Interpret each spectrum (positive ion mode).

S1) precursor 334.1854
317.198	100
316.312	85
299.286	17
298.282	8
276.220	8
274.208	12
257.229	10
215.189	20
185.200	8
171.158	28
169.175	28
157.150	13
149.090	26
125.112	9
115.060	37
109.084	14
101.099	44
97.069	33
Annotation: Ion formula C15H28NO7+; adduct and structure open. This scan alone may not settle the call. Eluted at 408 s.

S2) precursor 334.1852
316.194	33
215.127	34	C11H19O4+
192.998	15
179.107	18	C11H15O2+
169.086	48	C9H13O3+
141.091	20	C8H13O2+
137.097	14	C9H13O+
131.070	47	C6H11O3+
127.074	13	C7H11O2+
123.080	35	C8H11O+
115.075	31	C6H11O2+
113.060	71	C6H9O2+
109.101	16	C8H13+
109.065	19	C7H9O+
101.059	63	C5H9O2+
99.044	40	C5H7O2+
97.064	100	C6H9O+
93.070	14	C7H9+
Annotation: C15H28NO7+; most likely C15H24O7 as [M+NH4]+. No structure assigned. This scan alone may not settle the call. (p = 0.74). Eluted at 389 s.

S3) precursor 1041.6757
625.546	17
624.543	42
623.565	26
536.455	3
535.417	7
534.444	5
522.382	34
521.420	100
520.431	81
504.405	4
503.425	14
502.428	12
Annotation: Tentative composition C52H101N2O14P2+. What was isolated is the M+2 isotope of that ion. Eluted at 415 s.

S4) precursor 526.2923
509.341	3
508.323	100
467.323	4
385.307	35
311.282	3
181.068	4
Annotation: Ion formula C27H45NO7P+; adduct and structure open. This scan alone may not settle the call. Eluted at 405 s.

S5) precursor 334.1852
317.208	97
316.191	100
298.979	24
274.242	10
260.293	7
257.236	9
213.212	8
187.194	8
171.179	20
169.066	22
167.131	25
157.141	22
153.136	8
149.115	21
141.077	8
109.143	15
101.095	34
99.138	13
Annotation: Ion formula C15H28NO7+; adduct and structure open. This scan alone may not settle the call. Eluted at 424 s.

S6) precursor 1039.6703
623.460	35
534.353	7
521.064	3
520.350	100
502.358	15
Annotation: Tentative composition C52H101N2O14P2+. This scan alone may not settle the call. Some main peaks are unassigned, so the spectrum may be mixed. Eluted at 413 s.

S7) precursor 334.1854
316.193	27
241.273	32
215.128	100	C11H19O4+
169.085	42	C9H13O3+
141.090	25	C8H13O2+
131.071	28	C6H11O3+
123.080	27	C8H11O+
121.101	26	C9H13+
120.089	68
119.085	90	C9H11+
115.075	51	C6H11O2+
113.059	26	C6H9O2+
111.080	35	C7H11O+
109.064	36	C7H9O+
101.059	47	C5H9O2+
99.044	71	C5H7O2+
97.064	93	C6H9O+
95.085	25	C7H11+
Annotation: Tentative composition C15H28NO7+. This scan alone may not settle the call. (p = 0.81). Eluted at 407 s.

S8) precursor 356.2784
339.232	2
286.010	2
227.127	100	C12H19O4+
209.116	5
165.091	49	C10H13O2+
147.080	2
139.075	6	C8H11O2+
133.086	18
121.064	34	C8H9O+
109.102	2
Annotation: Tentatively CC(C)(C)CC(C)(C)c1ccc(OCCOCCOCCO)cc1 (C20H34O4, [M+NH4]+). Likely class: Benzene and substituted derivatives. (p = 0.65). Eluted at 387 s.
Structure candidates for C20H34O4 [M+NH4]+, most likely first: CC(C)(C)CC(C)(C)c1ccc(OCCOCCOCCO)cc1: 65% | CCCCCC(C)(C)c1ccc(OCCOCCOCCO)cc1: 6% | something else: 29%

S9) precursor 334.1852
316.188	43
274.177	27
272.032	22
241.274	24
215.127	97	C11H19O4+
191.120	18
169.086	55	C9H13O3+
139.075	19	C8H11O2+
131.070	48	C6H11O3+
123.080	44	C8H11O+
115.075	67	C6H11O2+
113.974	19
113.059	33	C6H9O2+
109.065	31	C7H9O+
101.059	49	C5H9O2+
99.044	67	C5H7O2+
97.064	100	C6H9O+
95.085	27	C7H11+
Annotation: Tentative composition C15H28NO7+. This spectrum alone may not be enough to confirm it. (p = 0.80). Eluted at 400 s.

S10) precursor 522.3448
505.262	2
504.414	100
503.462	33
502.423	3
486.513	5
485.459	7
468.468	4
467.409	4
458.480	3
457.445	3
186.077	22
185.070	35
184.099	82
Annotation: Tentative composition C26H51NO7P+. What was isolated is the M+2 isotope of that ion. Eluted at 402 s.

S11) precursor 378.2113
360.280	19
195.129	15
151.147	15
142.099	24
141.091	39	C8H13O2+
135.117	16	C10H15+
131.070	30	C6H11O3+
123.116	15	C9H15+
123.081	45	C8H11O+
115.075	54	C6H11O2+
113.059	26	C6H9O2+
111.081	31	C7H11O+
101.059	24	C5H9O2+
99.079	15
99.044	100	C5H7O2+
97.064	67	C6H9O+
95.085	18	C7H11+
93.083	15
Annotation: Tentative composition C17H32NO8+. This spectrum alone may not be enough to confirm it. (p = 0.60). Eluted at 394 s.

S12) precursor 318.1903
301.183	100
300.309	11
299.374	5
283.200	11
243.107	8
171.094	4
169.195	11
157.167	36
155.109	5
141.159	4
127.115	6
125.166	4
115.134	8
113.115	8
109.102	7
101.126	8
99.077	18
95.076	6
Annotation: Ion formula C15H28NO6+; adduct and structure open. This scan alone may not settle the call. Some main peaks are unassigned, so the spectrum may be mixed. Eluted at 392 s.

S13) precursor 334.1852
316.192	34
241.274	32
215.128	86	C11H19O4+
169.086	28	C9H13O3+
131.070	45	C6H11O3+
127.075	28	C7H11O2+
125.059	29	C7H9O2+
123.081	32	C8H11O+
120.088	49
119.085	67	C9H11+
115.075	52	C6H11O2+
113.059	39	C6H9O2+
111.079	31	C7H11O+
109.064	35	C7H9O+
101.060	51	C5H9O2+
99.044	75	C5H7O2+
97.064	100	C6H9O+
95.085	36	C7H11+
Annotation: C15H28NO7+; most likely C15H24O7 as [M+NH4]+. No structure assigned. This scan alone may not settle the call. (p = 0.75). Eluted at 424 s.

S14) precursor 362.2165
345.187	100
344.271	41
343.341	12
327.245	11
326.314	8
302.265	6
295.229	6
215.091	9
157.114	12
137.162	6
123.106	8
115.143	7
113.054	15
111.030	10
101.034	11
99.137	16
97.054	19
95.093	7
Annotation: Ion formula C17H32NO7+; adduct and structure open. This scan alone may not settle the call. Eluted at 403 s.

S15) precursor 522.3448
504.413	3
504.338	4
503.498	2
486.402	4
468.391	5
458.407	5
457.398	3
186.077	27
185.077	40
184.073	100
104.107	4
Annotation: A weak lead: LPC 18:2, C26H50NO7P, [M+H]+. What was isolated is the M+2 isotope of that ion. (p = 0.70). Eluted at 402 s.

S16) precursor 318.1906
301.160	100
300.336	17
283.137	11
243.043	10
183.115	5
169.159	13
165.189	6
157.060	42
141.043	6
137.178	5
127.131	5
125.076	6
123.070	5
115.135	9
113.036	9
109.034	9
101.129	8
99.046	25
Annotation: Ion formula C15H28NO6+; adduct and structure open. This scan alone may not settle the call. Eluted at 409 s.

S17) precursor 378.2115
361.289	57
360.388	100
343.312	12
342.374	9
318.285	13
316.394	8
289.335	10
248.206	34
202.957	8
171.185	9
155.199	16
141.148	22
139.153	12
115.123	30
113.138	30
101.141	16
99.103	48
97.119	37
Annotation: Low-mass fragments fit 171.185 C10H23N2+, 115.123 C6H15N2+. Eluted at 406 s.

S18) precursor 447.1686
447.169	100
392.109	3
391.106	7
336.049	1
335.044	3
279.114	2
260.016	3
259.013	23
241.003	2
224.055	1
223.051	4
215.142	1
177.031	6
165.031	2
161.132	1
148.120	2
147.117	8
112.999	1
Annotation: Precursor loses C4H8 to 391.106. Low-mass fragments fit 147.117 C11H15+. Eluted at 408 s.

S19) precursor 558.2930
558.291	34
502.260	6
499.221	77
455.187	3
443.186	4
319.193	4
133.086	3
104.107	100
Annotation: Precursor loses C3H9N to 499.221. Low-mass fragments fit 104.107 C5H14NO+. Eluted at 418 s.

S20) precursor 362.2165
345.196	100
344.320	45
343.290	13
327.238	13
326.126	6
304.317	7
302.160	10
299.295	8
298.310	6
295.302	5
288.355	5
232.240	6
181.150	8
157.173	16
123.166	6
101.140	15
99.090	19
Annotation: Ion formula C17H32NO7+; adduct and structure open. This scan alone may not settle the call. Eluted at 388 s.

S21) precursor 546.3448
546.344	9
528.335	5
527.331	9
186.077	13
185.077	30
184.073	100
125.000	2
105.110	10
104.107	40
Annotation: Tentative composition C28H51NO7P+. What was isolated is the M+2 isotope of that ion. (p = 0.51). Eluted at 406 s.

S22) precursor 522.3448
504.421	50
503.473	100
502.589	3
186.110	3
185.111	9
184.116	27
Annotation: Ion formula C26H51NO7P+; adduct and structure open. What was isolated is the M+2 isotope of that ion. Eluted at 411 s.

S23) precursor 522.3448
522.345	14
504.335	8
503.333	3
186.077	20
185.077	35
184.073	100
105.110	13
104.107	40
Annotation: Probably LPC 18:2, C26H50NO7P, as [M+H]+. What was isolated is the M+2 isotope of that ion. (p = 0.76). Eluted at 411 s.

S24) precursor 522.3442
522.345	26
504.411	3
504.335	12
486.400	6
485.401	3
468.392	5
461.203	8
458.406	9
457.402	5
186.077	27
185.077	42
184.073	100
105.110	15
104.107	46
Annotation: Precursor loses H2O to 504.335. Low-mass fragments fit 104.107 C5H14NO+. Eluted at 421 s.

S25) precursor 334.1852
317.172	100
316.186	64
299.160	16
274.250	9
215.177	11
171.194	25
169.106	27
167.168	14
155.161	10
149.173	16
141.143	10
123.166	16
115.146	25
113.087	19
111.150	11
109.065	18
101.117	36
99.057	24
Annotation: Ion formula C15H28NO7+; adduct and structure open. This scan alone may not settle the call. Some main peaks are unassigned, so the spectrum may be mixed. Eluted at 390 s.

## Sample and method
Mass spectrometer: LTQ Velos ETD
Study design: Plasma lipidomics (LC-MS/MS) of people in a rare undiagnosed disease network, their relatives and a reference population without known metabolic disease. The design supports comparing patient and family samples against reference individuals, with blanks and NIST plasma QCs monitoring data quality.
Method: LC-MS/MS lipidomics positive mode
Run type: pooled QC
Project: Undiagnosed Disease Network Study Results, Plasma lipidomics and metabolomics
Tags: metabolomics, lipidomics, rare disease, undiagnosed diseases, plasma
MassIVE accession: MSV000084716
